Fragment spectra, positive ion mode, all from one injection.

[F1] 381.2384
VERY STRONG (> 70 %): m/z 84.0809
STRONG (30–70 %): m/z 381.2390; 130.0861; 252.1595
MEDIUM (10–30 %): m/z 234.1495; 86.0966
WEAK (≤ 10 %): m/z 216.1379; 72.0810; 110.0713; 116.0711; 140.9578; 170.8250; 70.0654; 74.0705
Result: Ranked ion formulas (unconfirmed): C20H33N2O5+ (score 0.75, explains 82%). Top candidate: [M+H]+ of C20H32N2O5. Assuming C20H33N2O5+: fragments: 252.1595 C14H22NO3+, 234.1495 C14H20NO2+, 216.1379 C14H18NO+, 130.0861 C6H12NO2+, 116.0711 C5H10NO2+, 86.0966 C5H12N+, 84.0809 C5H10N+, 72.0810 C4H10N+, 70.0654 C4H8N+. RT = 2.2 min

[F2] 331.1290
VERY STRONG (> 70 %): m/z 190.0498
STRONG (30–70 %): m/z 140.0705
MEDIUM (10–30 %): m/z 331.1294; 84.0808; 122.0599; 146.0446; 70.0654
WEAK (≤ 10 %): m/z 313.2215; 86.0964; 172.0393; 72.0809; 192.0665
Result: Ranked ion formulas (unconfirmed): C17H19N2O5+ (score 0.61, explains 85%). Top candidate: [M+H]+ of C17H18N2O5. Assuming C17H19N2O5+: fragment formulas: 190.0498 C10H8NO3+, 172.0393 C10H6NO2+, 146.0446 C5H8NO4+, 140.0705 C7H10NO2+, 122.0599 C7H8NO+, 86.0964 C5H12N+, 84.0808 C5H10N+, 72.0809 C4H10N+, 70.0654 C4H8N+. RT = 2.3 min

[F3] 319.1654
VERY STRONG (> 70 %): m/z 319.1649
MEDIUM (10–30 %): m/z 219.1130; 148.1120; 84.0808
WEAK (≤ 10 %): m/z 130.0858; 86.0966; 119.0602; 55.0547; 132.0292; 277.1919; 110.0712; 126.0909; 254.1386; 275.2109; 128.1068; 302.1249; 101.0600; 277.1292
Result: Ion formula probably C17H23N2O4+. This scan alone may not settle the call. Confidence 0.70. RT = 2.3 min.
Peak formulas, by exact mass: m/z 55.0547 C4H7+ | m/z 84.0808 C5H10N+ | m/z 86.0966 C5H12N+ | m/z 101.0600 C5H9O2+ | m/z 119.0602 C7H7N2+ | m/z 126.0909 C7H12NO+ | m/z 128.1068 C7H14NO+ | m/z 130.0858 C6H12NO2+ | m/z 132.0292 C4H6NO4+ | m/z 148.1120 C10H14N+ | m/z 219.1130 C12H15N2O2+ | m/z 254.1386 C13H20NO4+ (C4H3N lost) | m/z 319.1649 precursor

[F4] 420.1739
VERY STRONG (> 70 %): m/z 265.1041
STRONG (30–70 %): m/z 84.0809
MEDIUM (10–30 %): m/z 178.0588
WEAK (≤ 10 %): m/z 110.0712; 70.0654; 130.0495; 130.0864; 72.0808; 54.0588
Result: Low-mass fragments fit 130.0864 C6H12NO2+, 130.0495 C5H8NO3+, 110.0712 C5H8N3+, 84.0809 C5H10N+, 72.0808 C4H10N+, 70.0654 C4H8N+. Ranked ion formulas (unconfirmed): C18H27N3NaO7+ (score 0.44, explains 94%). RT = 2.3 min

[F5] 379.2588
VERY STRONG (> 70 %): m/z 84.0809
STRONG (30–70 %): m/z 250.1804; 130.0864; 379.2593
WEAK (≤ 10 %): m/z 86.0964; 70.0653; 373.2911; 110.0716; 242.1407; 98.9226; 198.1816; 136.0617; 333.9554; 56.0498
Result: Ion formula probably C21H35N2O4+. Confidence 0.80. RT = 2.3 min.
Peak formulas, by exact mass: m/z 56.0498 C3H6N+ | m/z 70.0653 C4H8N+ | m/z 84.0809 C5H10N+ | m/z 86.0964 C5H12N+ | m/z 130.0864 C6H12NO2+ | m/z 250.1804 C15H24NO2+ | m/z 379.2593 precursor

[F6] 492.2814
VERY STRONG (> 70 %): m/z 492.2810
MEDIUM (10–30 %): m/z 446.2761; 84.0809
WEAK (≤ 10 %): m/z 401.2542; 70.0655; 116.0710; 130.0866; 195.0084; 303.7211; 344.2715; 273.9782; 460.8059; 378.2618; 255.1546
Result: Ion formula probably C24H38N5O6+. Confidence 0.55. RT = 2.3 min.
Peak formulas, by exact mass: m/z 70.0655 C4H8N+ | m/z 84.0809 C5H10N+ | m/z 116.0710 C5H10NO2+ | m/z 130.0866 C6H12NO2+ | m/z 255.1546 C9H23N2O6+ | m/z 378.2618 C20H34N4O3+• | m/z 401.2542 C22H33N4O3+ (C2H5NO3 lost) | m/z 446.2761 C23H36N5O4+ (CH2O2 lost) | m/z 492.2810 precursor

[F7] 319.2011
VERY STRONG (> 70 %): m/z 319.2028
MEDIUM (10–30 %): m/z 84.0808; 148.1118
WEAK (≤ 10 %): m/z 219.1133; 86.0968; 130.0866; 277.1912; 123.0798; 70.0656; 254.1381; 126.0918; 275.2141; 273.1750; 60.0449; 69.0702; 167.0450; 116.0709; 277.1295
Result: Ion formula probably C18H27N2O3+. This scan alone may not settle the call. Confidence 0.73. RT = 2.3 min.
Peak formulas, by exact mass: m/z 60.0449 C2H6NO+ | m/z 69.0702 C5H9+ | m/z 70.0656 C4H8N+ | m/z 84.0808 C5H10N+ | m/z 86.0968 C5H12N+ | m/z 116.0709 C5H10NO2+ | m/z 123.0798 C8H11O+ | m/z 126.0918 C7H12NO+ | m/z 130.0866 C6H12NO2+ | m/z 148.1118 C10H14N+ | m/z 167.0450 C7H7N2O3+ | m/z 219.1133 C12H15N2O2+ | m/z 277.1912 C16H25N2O2+ (C2H2O lost) | m/z 319.2028 precursor

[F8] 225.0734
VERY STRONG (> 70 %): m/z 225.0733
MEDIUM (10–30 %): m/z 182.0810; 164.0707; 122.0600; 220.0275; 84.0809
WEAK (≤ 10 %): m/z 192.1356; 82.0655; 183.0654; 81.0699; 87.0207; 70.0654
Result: Low-mass fragments fit 122.0600 C7H8NO+, 82.0655 C5H8N+, 81.0699 C6H9+, 70.0654 C4H8N+. RT = 2.3 min

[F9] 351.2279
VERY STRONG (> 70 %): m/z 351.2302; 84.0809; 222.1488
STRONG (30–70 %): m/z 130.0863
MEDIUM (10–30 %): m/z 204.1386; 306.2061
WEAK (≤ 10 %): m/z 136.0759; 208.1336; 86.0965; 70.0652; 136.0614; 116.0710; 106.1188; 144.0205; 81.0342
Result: Precursor loses CH3NO to 306.2061. Ranked ion formulas (unconfirmed): C19H31N2O4+ (score 0.80, explains 92%). Top candidate: [M+H]+ of C19H30N2O4. Assuming C19H31N2O4+: peaks explained: 306.2061 C18H28NO3+, 222.1488 C13H20NO2+, 208.1336 C12H18NO2+, 204.1386 C13H18NO+, 136.0759 C8H10NO+, 130.0863 C6H12NO2+, 116.0710 C5H10NO2+, 86.0965 C5H12N+, 84.0809 C5H10N+, 81.0342 C5H5O+, 70.0652 C4H8N+. RT = 2.3 min

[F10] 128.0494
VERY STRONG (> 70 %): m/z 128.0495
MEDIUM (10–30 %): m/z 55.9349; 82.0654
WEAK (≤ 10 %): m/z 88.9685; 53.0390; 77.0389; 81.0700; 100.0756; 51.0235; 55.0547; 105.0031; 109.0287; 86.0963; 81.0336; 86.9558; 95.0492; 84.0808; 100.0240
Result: Ion formula C9H6N+; adduct and structure open. Another ion of the same compound would help confirm this. RT = 2.3 min

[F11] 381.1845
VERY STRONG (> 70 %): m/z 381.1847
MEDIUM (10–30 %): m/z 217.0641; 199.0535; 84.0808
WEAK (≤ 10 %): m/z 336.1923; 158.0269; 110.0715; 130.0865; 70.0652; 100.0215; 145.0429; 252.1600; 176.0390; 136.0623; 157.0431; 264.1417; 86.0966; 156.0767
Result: Low-mass fragments fit 156.0767 C6H10N3O2+, 130.0865 C6H12NO2+, 110.0715 C5H8N3+, 86.0966 C5H12N+, 84.0808 C5H10N+, 70.0652 C4H8N+. RT = 2.3 min

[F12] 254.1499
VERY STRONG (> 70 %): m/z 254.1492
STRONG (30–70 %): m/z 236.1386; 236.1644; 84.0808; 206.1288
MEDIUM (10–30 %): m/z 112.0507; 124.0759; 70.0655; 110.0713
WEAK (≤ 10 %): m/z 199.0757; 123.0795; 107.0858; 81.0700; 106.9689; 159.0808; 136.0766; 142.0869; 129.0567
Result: Ion formula probably C12H20N3O3+. Confidence 0.87. RT = 2.3 min.
Peak formulas, by exact mass: m/z 70.0655 C4H8N+ | m/z 81.0700 C6H9+ | m/z 84.0808 C5H10N+ | m/z 107.0858 C8H11+ | m/z 110.0713 C5H8N3+ | m/z 112.0507 C4H6N3O+ | m/z 123.0795 C8H11O+ | m/z 124.0759 C7H10NO+ | m/z 129.0567 C9H7N+• | m/z 136.0766 C8H10NO+ | m/z 142.0869 C7H12NO2+ | m/z 159.0808 C11H11O+ (CH9N3O2 lost) | m/z 206.1288 C11H16N3O+ (CH4O2 lost) | m/z 236.1386 C12H18N3O2+ (H2O lost) | m/z 254.1492 precursor

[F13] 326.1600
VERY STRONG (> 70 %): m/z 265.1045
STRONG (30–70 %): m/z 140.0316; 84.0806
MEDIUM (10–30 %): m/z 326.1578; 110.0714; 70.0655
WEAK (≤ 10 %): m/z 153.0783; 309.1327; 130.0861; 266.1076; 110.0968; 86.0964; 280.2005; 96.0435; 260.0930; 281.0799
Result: Low-mass fragments fit 130.0861 C6H12NO2+, 110.0968 C7H12N+, 110.0714 C5H8N3+, 86.0964 C5H12N+, 84.0806 C5H10N+, 70.0655 C4H8N+. RT = 2.3 min

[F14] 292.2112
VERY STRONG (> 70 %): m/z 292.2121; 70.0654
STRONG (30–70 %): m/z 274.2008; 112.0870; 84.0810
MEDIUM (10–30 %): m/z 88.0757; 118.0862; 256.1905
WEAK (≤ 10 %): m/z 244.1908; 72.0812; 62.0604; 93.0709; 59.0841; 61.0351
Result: Likely formula C14H29NO5 ([M+H]+, ion C14H30NO5+). Confidence 0.90. RT = 2.3 min.
Peak formulas, by exact mass: m/z 62.0604 C2H8NO+ | m/z 70.0654 C4H8N+ | m/z 72.0812 C4H10N+ | m/z 84.0810 C5H10N+ | m/z 88.0757 C4H10NO+ | m/z 118.0862 C5H12NO2+ | m/z 244.1908 C13H26NO3+ (CH4O2 lost) | m/z 256.1905 C14H26NO3+ (2 H2O lost) | m/z 274.2008 C14H28NO4+ (H2O lost) | m/z 292.2121 precursor

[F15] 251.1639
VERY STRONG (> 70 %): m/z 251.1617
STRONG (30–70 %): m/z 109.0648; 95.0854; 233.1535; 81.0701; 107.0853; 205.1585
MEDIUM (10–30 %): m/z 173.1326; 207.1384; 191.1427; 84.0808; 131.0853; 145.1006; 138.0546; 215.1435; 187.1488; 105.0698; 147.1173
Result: Precursor loses H2O to 233.1535, 2 H2O to 215.1435, CH2O2 to 205.1585, C2H4O2 to 191.1427. Low-mass fragments fit 173.1326 C13H17+, 147.1173 C11H15+, 145.1006 C11H13+, 131.0853 C10H11+, 109.0648 C7H9O+, 107.0853 C8H11+, 105.0698 C8H9+, 95.0854 C7H11+, 84.0808 C5H10N+, 81.0701 C6H9+. RT = 2.4 min

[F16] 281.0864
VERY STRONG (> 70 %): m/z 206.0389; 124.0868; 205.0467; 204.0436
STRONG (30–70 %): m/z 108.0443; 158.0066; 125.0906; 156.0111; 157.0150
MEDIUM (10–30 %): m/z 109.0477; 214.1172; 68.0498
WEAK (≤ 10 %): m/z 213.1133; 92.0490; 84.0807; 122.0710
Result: Low-mass fragments fit 124.0868 C6H10N3+, 122.0710 C6H8N3+, 108.0443 C6H6NO+, 92.0490 C6H6N+, 84.0807 C5H10N+, 68.0498 C4H6N+. RT = 2.4 min

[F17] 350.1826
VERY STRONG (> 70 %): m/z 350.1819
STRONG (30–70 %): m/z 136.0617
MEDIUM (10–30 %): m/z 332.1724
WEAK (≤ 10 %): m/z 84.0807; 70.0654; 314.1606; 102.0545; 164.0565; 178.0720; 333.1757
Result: Precursor loses H2O to 332.1724. Ranked ion formulas (unconfirmed): C16H24N5O4+ (score 0.63, explains 90%). Top candidate: [M+H]+ of C16H23N5O4. Assuming C16H24N5O4+: fragments: 332.1724 C16H22N5O3+, 314.1606 C16H20N5O2+, 178.0720 C7H8N5O+, 164.0565 C6H6N5O+, 136.0617 C5H6N5+, 102.0545 C4H8NO2+, 84.0807 C5H10N+, 70.0654 C4H8N+. RT = 2.4 min

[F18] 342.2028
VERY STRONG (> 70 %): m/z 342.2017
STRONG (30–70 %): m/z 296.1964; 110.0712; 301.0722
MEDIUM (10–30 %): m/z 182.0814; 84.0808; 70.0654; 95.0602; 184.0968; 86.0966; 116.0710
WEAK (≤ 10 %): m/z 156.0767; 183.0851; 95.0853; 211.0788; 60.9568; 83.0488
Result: Ion formula probably C16H28N3O5+. This scan alone may not settle the call. Confidence 0.69. RT = 2.4 min.
Peak formulas, by exact mass: m/z 70.0654 C4H8N+ | m/z 83.0488 C5H7O+ | m/z 84.0808 C5H10N+ | m/z 86.0966 C5H12N+ | m/z 95.0602 C5H7N2+ | m/z 95.0853 C7H11+ | m/z 110.0712 C5H8N3+ | m/z 116.0710 C5H10NO2+ | m/z 156.0767 C6H10N3O2+ | m/z 182.0814 C9H12NO3+ | m/z 184.0968 C9H14NO3+ | m/z 296.1964 C15H26N3O3+ (CH2O2 lost) | m/z 342.2017 precursor

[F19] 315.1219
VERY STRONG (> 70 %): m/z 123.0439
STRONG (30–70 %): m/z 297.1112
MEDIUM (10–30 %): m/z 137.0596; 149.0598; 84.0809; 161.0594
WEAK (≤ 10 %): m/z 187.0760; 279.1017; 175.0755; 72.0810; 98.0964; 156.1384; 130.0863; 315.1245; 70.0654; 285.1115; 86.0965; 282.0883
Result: Precursor loses H2O to 297.1112. Low-mass fragments fit 156.1384 C9H18NO+, 130.0863 C6H12NO2+, 123.0439 C7H7O2+, 98.0964 C6H12N+, 84.0809 C5H10N+, 72.0810 C4H10N+, 70.0654 C4H8N+. RT = 2.4 min

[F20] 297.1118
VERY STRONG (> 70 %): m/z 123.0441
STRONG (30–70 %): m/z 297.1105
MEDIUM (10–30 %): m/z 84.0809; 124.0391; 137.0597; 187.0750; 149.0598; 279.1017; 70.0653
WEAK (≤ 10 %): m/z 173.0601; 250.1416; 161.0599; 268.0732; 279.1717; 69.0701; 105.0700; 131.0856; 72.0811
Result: Precursor loses H2O to 279.1017. Low-mass fragments fit 124.0391 C6H6NO2+, 123.0441 C7H7O2+, 84.0809 C5H10N+, 70.0653 C4H8N+. RT = 2.4 min

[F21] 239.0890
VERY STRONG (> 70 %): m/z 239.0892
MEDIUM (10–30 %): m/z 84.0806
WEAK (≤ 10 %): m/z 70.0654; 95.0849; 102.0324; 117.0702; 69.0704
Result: Low-mass fragments fit 95.0849 C7H11+, 84.0806 C5H10N+, 70.0654 C4H8N+, 69.0704 C5H9+. RT = 2.4 min

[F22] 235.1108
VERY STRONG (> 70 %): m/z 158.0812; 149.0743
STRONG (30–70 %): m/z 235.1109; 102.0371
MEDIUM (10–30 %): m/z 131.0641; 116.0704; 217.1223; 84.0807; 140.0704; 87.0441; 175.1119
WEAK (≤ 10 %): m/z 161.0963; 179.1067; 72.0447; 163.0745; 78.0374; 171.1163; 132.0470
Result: Likely formula C9H18N2O3S ([M+H]+, ion C9H19N2O3S+). Confidence 0.90. RT = 2.4 min.
Candidates for C9H18N2O3S [M+H]+, with the chance of each: CC(O)CC(=O)NCCC(=O)NCCS (in silico): 13% | none of these: 87%
Peak formulas, by exact mass: m/z 72.0447 C3H6NO+ | m/z 78.0374 C2H8NS+ | m/z 84.0807 C5H10N+ | m/z 87.0441 C4H7O2+ | m/z 102.0371 C4H8NS+ | m/z 116.0704 C5H10NO2+ | m/z 131.0641 C5H11N2S+ | m/z 132.0470 C5H10NOS+ | m/z 140.0704 C7H10NO2+ (C2H9NOS lost) | m/z 149.0743 C5H13N2OS+ (C4H6O2 lost) | m/z 158.0812 C7H12NO3+ (C2H7NS lost) | m/z 235.1109 precursor

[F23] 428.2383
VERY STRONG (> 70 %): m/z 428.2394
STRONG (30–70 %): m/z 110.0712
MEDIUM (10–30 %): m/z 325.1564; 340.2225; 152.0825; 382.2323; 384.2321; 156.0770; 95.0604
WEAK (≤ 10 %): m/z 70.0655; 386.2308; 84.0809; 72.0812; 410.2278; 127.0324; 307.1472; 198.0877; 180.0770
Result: Precursor loses H2O to 410.2278, CH2O2 to 382.2323. Low-mass fragments fit 110.0712 C5H8N3+, 95.0604 C5H7N2+, 84.0809 C5H10N+, 72.0812 C4H10N+, 70.0655 C4H8N+. RT = 2.5 min

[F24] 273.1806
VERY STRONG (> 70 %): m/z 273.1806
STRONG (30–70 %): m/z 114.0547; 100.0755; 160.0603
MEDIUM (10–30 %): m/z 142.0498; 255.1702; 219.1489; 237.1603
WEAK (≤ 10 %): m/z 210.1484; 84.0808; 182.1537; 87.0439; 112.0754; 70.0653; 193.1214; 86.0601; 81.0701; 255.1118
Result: Ion formula probably C13H25N2O4+. Confidence 0.85. RT = 2.5 min.
Peak formulas, by exact mass: m/z 70.0653 C4H8N+ | m/z 81.0701 C6H9+ | m/z 84.0808 C5H10N+ | m/z 86.0601 C4H8NO+ | m/z 87.0439 C4H7O2+ | m/z 100.0755 C5H10NO+ | m/z 112.0754 C6H10NO+ | m/z 114.0547 C5H8NO2+ | m/z 142.0498 C6H8NO3+ | m/z 160.0603 C6H10NO4+ | m/z 182.1537 C11H20NO+ (C2H5NO3 lost) | m/z 193.1214 C12H17O2+ (CH8N2O2 lost) | m/z 210.1484 C12H20NO2+ (CH5NO2 lost) | m/z 219.1489 C13H19N2O+ (3 H2O lost) | m/z 237.1603 C13H21N2O2+ (2 H2O lost) | m/z 255.1702 C13H23N2O3+ (H2O lost) | m/z 273.1806 precursor

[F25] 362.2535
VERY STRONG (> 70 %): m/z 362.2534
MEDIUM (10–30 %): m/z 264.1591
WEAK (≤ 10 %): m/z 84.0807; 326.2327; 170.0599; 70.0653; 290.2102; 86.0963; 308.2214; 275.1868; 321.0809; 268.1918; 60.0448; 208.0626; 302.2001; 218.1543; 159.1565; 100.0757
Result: Precursor loses 2 H2O to 326.2327, 3 H2O to 308.2214. Ranked ion formulas (unconfirmed): C18H36NO6+ (score 0.82, explains 78%). Assuming C18H36NO6+: fragment formulas: 326.2327 C18H32NO4+, 308.2214 C18H30NO3+, 290.2102 C18H28NO2+, 268.1918 C15H26NO3+, 264.1591 C15H22NO3+, 100.0757 C5H10NO+, 86.0963 C5H12N+, 84.0807 C5H10N+, 70.0653 C4H8N+, 60.0448 C2H6NO+. RT = 2.5 min

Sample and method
Sample origin: Mus musculus
Instrument: Q Exactive
Sample metadata: material: stool; extract: methanol-water (1:1); sleep: sleep deprivation; strain: C57BL/6N; method: C18 reverse phase, positive mode, Q Exactive; latitude and longitude as deposited: 42.06 N, 87.67 W; treatment: MV; time: post stress
Data set: ONR Primary - Stool
Keywords: sleep, GNPS, ONR, Stool, Metabolomics
Repository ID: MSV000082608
